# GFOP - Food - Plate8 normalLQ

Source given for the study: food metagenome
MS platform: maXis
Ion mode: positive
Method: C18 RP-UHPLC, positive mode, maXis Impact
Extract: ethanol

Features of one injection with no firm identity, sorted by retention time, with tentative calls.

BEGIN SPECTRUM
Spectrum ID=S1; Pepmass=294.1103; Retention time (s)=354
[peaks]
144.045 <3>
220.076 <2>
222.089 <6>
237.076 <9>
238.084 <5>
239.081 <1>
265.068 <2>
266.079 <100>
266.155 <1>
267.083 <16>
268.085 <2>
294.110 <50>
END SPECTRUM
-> Neutral losses: C2H4 to 266.079. Formula candidates: C11H21NO6P+ (score 0.40, explains 65%). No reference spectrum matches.

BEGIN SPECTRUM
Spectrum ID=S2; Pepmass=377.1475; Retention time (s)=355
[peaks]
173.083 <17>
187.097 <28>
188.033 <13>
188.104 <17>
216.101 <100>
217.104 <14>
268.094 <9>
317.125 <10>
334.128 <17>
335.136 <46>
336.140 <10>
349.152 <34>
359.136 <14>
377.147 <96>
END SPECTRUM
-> Neutral losses: H2O to 359.136, CO to 349.152, C2H2O to 335.136, C2H4O2 to 317.125. Formula candidates: C20H22N2NaO4+ (score 0.11, explains 88%). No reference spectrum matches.

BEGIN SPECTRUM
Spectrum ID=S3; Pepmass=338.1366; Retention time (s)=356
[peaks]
162.090 <8> <C10H12NO+>
171.138 <7>
202.122 <4>
230.137 <4>
235.100 <5>
236.104 <9> <C14H15NNaO+>
280.095 <13> <C15H15NNaO3+ (loss of C3H6O)>
284.199 <5>
295.118 <100>
296.122 <22>
298.214 <6>
323.113 <28> <C17H18NNaO4+•>
324.115 <5>
338.138 <5> <C18H21NNaO4+ precursor>
END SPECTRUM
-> Tentative composition C18H21NNaO4+.

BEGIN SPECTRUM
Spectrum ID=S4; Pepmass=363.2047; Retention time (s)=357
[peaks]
201.113 <10> <C11H16NNaO+•>
202.117 <1>
216.100 <2> <C11H15NNaO2+>
295.142 <2> <C16H20N2NaO2+ (loss of C5H8)>
307.141 <2> <C17H20N2NaO2+ (loss of C4H8)>
319.142 <5> <C18H20N2NaO2+ (loss of C3H8)>
320.149 <5> <C18H21N2NaO2+•>
333.159 <2>
334.166 <5> <C19H23N2NaO2+•>
335.173 <8> <C19H24N2NaO2+ (loss of C2H4)>
336.178 <2>
348.181 <38> <C20H25N2NaO2+•>
349.183 <8>
363.204 <100> <C21H28N2NaO2+ precursor>
END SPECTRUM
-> Tentative composition C21H28N2NaO2+.

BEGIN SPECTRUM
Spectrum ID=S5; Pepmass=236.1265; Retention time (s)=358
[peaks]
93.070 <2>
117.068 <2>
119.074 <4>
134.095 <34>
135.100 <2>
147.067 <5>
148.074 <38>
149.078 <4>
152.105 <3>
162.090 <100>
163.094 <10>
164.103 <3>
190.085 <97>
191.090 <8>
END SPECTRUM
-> Tentative composition C13H18NO3+.

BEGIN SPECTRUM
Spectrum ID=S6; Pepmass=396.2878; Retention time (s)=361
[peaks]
150.091 <2>
178.122 <100> <C11H16NO+>
179.125 <12>
218.155 <2>
241.192 <2>
259.204 <4>
322.215 <3>
323.220 <1>
396.288 <23> <C26H38NO2+ precursor>
END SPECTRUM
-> C26H38NO2+; most likely C26H37NO2 as [M+H]+. No structure assigned.

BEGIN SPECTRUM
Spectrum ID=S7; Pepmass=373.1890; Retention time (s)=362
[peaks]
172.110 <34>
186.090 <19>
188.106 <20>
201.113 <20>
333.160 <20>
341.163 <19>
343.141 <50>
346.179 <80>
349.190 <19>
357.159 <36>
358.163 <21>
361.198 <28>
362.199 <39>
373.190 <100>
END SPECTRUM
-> Neutral losses: HCN to 346.179, CH4O to 341.163. No formula scored well. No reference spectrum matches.

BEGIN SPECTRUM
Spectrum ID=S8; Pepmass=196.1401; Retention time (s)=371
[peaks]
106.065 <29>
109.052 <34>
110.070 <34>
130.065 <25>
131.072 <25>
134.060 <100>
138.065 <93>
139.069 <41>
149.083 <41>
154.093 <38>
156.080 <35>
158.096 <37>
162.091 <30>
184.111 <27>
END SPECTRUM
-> Neutral losses: C3H6 to 154.093. No formula scored well. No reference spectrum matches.

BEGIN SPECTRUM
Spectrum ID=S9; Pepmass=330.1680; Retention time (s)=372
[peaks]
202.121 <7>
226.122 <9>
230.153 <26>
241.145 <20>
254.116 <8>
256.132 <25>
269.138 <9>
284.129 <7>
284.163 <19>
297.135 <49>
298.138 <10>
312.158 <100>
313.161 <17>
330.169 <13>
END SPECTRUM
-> Neutral losses: H2O to 312.158, CH2O2 to 284.163. Formula candidates: C17H25NNaO4+ (score 0.32, explains 83%). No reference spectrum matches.

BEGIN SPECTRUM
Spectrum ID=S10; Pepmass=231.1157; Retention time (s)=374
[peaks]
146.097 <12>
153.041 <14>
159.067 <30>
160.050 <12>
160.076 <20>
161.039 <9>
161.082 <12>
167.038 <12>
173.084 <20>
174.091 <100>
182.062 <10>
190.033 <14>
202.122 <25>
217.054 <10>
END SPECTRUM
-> No formula scored well. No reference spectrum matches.

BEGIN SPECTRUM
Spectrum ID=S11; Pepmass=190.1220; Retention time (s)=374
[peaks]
133.052 <15> <C8H7NO+•>
134.059 <19> <C8H8NO+ (loss of C4H8)>
144.079 <11>
145.088 <100> <C10H11N+•>
146.060 <20> <C9H8NO+ (loss of C3H8)>
146.092 <15>
147.067 <14> <C9H9NO+•>
148.075 <27> <C9H10NO+ (loss of C3H6)>
160.075 <46>
161.083 <13> <C10H11NO+•>
173.084 <14>
174.090 <38>
175.098 <9>
190.122 <28> <C12H16NO+ precursor>
END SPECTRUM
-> C12H16NO+; most likely C12H15NO as [M+H]+. No structure assigned.
Candidates for C12H15NO [M+H]+, with the chance of each: 0.17 2,2,4-trimethyl-1H-quinolin-6-ol, CC1=CC(C)(C)Nc2ccc(O)cc21; 0.07 2,2,4-trimethyl-1H-quinolin-7-ol, CC1=CC(C)(C)Nc2cc(O)ccc21; 0.76 not listed

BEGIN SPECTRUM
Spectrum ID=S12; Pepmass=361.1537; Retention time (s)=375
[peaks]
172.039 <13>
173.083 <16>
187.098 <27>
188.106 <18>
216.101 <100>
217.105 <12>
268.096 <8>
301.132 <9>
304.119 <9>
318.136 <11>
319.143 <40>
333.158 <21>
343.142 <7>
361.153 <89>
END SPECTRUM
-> Neutral losses: CO to 333.158, C2H2O to 319.143. Formula candidates: C22H21N2O3+ (score 0.74, explains 85%); C14H25N4O5S+ (score 0.09, explains 97%). If right, neutral C22H20N2O3, [M+H]+. Under C22H21N2O3+: fragment formulas: 343.142 C22H19N2O2+, 333.158 C21H21N2O2+, 319.143 C20H19N2O2+, 301.132 C20H17N2O+, 268.096 C16H14NO3+, 216.101 C13H14NO2+, 188.106 C12H14NO+, 172.039 C10H6NO2+. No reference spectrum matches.

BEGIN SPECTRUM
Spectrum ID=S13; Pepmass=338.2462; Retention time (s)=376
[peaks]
145.101 <10> <C11H13+>
150.088 <16>
159.117 <26> <C12H15+>
176.105 <14>
178.123 <100> <C11H16NO+>
179.124 <9>
201.165 <19> <C15H21+>
218.155 <43> <C14H20NO+>
219.158 <11>
254.153 <18> <C17H20NO+ (loss of C6H12)>
282.186 <21> <C19H24NO+ (loss of C4H8)>
294.147 <14>
322.145 <18>
338.248 <33> <C23H32NO+ precursor>
END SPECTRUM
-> Tentative composition C23H32NO+. This scan alone may not settle the call.

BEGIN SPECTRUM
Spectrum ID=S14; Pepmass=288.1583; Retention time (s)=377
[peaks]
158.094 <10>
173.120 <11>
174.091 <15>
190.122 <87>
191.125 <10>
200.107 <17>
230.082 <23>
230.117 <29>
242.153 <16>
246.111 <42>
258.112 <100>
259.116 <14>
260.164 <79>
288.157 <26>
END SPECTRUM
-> Neutral losses: CO to 260.164, C3H6 to 246.111, CH2O2 to 242.153. Formula candidates: C17H22NO3+ (score 0.75, explains 73%). If right, neutral C17H21NO3, [M+H]+. Under C17H22NO3+: fragment formulas: 260.164 C16H22NO2+, 258.112 C15H16NO3+, 246.111 C14H16NO3+, 242.153 C16H20NO+, 230.117 C14H16NO2+, 230.082 C13H12NO3+, 200.107 C13H14NO+, 190.122 C12H16NO+, 174.091 C11H12NO+. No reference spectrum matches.

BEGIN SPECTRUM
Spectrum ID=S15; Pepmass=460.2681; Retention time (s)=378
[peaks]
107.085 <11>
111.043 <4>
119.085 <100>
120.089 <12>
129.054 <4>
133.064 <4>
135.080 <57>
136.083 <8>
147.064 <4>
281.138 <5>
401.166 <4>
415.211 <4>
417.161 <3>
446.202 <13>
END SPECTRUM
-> Low-mass fragments fit 119.085 C9H11+, 107.085 C8H11+. No formula scored well. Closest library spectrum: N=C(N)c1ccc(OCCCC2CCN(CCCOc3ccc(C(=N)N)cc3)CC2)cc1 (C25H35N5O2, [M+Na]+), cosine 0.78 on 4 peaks; too weak to name it.

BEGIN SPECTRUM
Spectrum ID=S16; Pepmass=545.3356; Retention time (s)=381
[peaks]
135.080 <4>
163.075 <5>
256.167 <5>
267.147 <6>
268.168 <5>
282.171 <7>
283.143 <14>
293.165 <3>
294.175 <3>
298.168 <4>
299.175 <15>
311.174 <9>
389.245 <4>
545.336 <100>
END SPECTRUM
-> Formula candidates: C27H50N2O7P+ (score 0.77, explains 93%). If right, neutral C27H49N2O7P, [M+H]+. Under C27H50N2O7P+: main product ions: 389.245 C20H38O5P+, 311.174 C12H28N2O5P+, 282.171 C15H24NO4+, 267.147 C10H24N2O4P+, 256.167 C10H27NO4P+, 163.075 C10H11O2+, 135.080 C9H11O+. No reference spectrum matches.

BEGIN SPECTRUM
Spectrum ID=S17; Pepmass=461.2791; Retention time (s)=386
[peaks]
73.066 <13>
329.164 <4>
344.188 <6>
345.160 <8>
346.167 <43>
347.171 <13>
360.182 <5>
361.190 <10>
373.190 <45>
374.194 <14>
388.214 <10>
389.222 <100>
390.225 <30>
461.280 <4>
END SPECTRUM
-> Formula candidates: C29H37N2O3+ (score 0.13, explains 73%). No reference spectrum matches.

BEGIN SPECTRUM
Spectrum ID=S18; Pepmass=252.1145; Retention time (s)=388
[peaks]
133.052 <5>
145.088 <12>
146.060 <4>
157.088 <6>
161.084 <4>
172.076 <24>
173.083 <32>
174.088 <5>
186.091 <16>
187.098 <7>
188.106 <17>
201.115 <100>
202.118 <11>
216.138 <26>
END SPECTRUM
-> C14H19ClNO+; most likely C14H18ClNO as [M+H]+. No structure assigned.

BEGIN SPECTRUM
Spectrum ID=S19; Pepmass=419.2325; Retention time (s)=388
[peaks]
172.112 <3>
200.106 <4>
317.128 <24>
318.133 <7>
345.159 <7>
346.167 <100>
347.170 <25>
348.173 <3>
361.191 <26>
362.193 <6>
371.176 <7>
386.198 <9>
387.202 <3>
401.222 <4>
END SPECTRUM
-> Formula candidates: C26H31N2O3+ (score 0.65, explains 76%). If right, neutral C26H30N2O3, [M+H]+. Under C26H31N2O3+: fragments: 371.176 C24H23N2O2+, 361.191 C23H25N2O2+, 345.159 C22H21N2O2+, 317.128 C20H17N2O2+. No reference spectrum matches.

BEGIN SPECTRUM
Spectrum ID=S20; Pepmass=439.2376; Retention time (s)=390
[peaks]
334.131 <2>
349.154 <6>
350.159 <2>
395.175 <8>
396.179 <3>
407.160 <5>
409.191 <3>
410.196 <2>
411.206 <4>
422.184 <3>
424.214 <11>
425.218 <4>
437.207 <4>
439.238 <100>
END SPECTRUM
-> [M+H]+ of C29H30N2O2; a weak lead is CN1c2cc3c(cc2N=C(c2ccc(C(=O)O)cc2)c2ccccc21)C(C)(C)CCC3(C)C or something close to it.

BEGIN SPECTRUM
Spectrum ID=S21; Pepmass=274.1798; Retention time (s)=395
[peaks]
187.097 <22>
188.105 <20>
201.112 <28>
202.087 <100> <C12H12NO2+ (loss of C5H12)>
212.108 <73> <C14H14NO+ (loss of C3H10O)>
214.122 <51> <C14H16NO+ (loss of C3H8O)>
216.101 <92> <C13H14NO2+ (loss of C4H10)>
217.106 <36>
218.153 <43> <C14H20NO+ (loss of C3H4O)>
228.137 <38> <C15H18NO+ (loss of C2H6O)>
229.144 <13>
232.131 <13>
244.133 <37> <C15H18NO2+ (loss of C2H6)>
257.105 <29>
END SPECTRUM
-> Tentative composition C17H24NO2+.

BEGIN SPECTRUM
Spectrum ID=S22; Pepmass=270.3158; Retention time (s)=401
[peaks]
156.175 <3> <C10H22N+>
158.191 <35> <C10H24N+>
159.194 <4>
188.106 <1>
201.114 <2>
202.121 <2>
212.108 <1>
215.131 <1>
230.153 <6>
239.131 <1>
254.153 <1>
256.133 <3>
257.141 <2>
270.316 <100> <C18H40N+ precursor>
END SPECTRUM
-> Tentative composition C18H40N+. Possibly formed in the source.

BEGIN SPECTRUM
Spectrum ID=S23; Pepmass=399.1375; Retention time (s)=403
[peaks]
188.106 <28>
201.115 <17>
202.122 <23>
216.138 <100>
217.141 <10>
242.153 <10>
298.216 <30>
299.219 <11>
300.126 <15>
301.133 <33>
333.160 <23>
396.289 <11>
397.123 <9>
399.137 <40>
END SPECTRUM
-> Formula candidates: C21H23N2O4S+ (score 0.61, explains 77%). If right, neutral C21H22N2O4S, [M+H]+. Under C21H23N2O4S+: fragment formulas: 333.160 C21H21N2O2+, 301.133 C20H17N2O+, 242.153 C16H20NO+, 216.138 C14H18NO+, 202.122 C13H16NO+, 188.106 C12H14NO+. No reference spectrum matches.

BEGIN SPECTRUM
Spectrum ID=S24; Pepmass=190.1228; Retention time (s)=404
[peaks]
122.061 <12> <C7H8NO+ (loss of C5H8)>
133.052 <23> <C8H7NO+•>
134.060 <20> <C8H8NO+ (loss of C4H8)>
144.081 <15> <C10H10N+ (loss of C2H6O)>
145.088 <100> <C10H11N+•>
146.060 <32> <C9H8NO+ (loss of C3H8)>
146.091 <14>
147.067 <14>
148.076 <33> <C9H10NO+ (loss of C3H6)>
160.076 <63> <C10H10NO+ (loss of C2H6)>
161.082 <19>
174.090 <44>
175.097 <16>
190.123 <31> <C12H16NO+ precursor>
END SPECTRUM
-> C12H16NO+; most likely C12H15NO as [M+H]+. No structure assigned.
Candidates for C12H15NO [M+H]+, with the chance of each: 0.17 2,2,4-trimethyl-1H-quinolin-6-ol, CC1=CC(C)(C)Nc2ccc(O)cc21; 0.07 2,2,4-trimethyl-1H-quinolin-7-ol, CC1=CC(C)(C)Nc2cc(O)ccc21; 0.76 not listed

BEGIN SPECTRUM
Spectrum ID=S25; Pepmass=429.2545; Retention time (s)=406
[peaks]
218.156 <8>
359.178 <6> <C23H23N2O2+ (loss of C5H10)>
369.195 <20> <C25H25N2O+ (loss of C3H8O)>
370.195 <8>
373.190 <17> <C24H25N2O2+ (loss of C4H8)>
385.192 <35> <C25H25N2O2+ (loss of C3H8)>
386.197 <17>
399.207 <41> <C26H27N2O2+ (loss of C2H6)>
400.211 <17>
401.222 <27> <C26H29N2O2+ (loss of C2H4)>
402.226 <7>
413.219 <8>
414.228 <13> <C27H30N2O2+•>
429.255 <100> <C28H33N2O2+ precursor>
END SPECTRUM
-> Tentative composition C28H33N2O2+.

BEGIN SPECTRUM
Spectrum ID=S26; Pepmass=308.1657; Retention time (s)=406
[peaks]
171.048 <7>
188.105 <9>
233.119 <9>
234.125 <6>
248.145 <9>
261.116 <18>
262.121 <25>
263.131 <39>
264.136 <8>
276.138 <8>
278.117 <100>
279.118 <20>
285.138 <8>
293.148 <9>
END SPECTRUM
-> Formula candidates: C20H22NO2+ (score 0.64, explains 39%). If right, neutral C20H21NO2, [M+H]+. Under C20H22NO2+: fragments: 278.117 C18H16NO2+, 276.138 C19H18NO+. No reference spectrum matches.

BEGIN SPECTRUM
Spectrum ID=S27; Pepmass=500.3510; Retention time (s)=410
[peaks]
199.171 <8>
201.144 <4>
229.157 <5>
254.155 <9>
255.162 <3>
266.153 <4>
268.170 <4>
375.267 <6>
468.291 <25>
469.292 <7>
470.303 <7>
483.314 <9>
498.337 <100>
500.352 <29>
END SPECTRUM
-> Formula candidates: C34H46NO2+ (score 0.15, explains 70%). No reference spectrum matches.

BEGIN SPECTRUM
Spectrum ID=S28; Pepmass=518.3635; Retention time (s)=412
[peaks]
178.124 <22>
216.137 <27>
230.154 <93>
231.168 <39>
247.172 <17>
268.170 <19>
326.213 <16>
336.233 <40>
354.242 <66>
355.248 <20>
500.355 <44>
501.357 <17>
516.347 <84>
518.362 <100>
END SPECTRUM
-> Neutral losses: H2O to 500.355. No formula scored well. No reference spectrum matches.

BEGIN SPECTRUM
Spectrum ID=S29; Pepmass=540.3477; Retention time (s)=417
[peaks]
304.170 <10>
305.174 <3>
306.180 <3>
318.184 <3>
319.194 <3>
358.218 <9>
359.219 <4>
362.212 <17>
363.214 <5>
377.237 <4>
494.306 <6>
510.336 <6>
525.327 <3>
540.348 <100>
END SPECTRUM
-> Neutral losses: CH2O to 510.336, C2H6O to 494.306. No formula scored well. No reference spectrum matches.
